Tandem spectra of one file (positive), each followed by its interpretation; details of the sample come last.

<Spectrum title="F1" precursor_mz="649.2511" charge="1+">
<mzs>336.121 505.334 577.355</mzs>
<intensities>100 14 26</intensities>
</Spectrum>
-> Likely Coumarin 314, CCOC(=O)c1cc2cc3c4c(c2oc1=O)CCCN4CCC3 (C18H19NO4, [2M+Na]+). This ion alone may not settle the call. Estimated probability 0.70. RT 15.7 min.
Fragment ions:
336.121: C18H19NNaO4+

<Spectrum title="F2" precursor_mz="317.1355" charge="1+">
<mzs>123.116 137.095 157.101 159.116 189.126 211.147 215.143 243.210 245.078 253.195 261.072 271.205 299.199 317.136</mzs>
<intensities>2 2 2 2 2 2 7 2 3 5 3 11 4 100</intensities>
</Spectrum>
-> Best ion formula, uncertain: C16H22NaO5+. Estimated probability 0.59. RT 15.8 min.
Fragment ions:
123.116: C9H15+
137.095: C9H13O+
157.101: C12H13+
159.116: C12H15+
189.126: C13H17O+
215.143: C15H19O+
245.078: C12H14NaO4+ (loss of C4H8O)
261.072: C12H14NaO5+ (loss of C4H8)
317.136: precursor

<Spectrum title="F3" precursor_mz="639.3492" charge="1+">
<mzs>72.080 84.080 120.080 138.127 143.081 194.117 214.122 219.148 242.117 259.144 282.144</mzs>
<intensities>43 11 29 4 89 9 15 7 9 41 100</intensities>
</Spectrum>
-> Low-mass fragments fit 143.081 C6H11N2O2+, 120.080 C8H10N+, 84.080 C5H10N+, 72.080 C4H10N+. Commonly read as 120.080 (phenylalanine immonium), though other structures fit. Candidate ion formulas, none certain: C33H47N6O7+ (100% of fragment height). RT 15.8 min.

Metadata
Source given for the study: environmental samples
MS platform: Q Exactive
Preparation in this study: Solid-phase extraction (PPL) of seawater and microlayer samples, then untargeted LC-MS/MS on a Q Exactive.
Sample metadata: extract: solid-phase extraction (PPL); material: filter; setting: seaspray mesocosm
Data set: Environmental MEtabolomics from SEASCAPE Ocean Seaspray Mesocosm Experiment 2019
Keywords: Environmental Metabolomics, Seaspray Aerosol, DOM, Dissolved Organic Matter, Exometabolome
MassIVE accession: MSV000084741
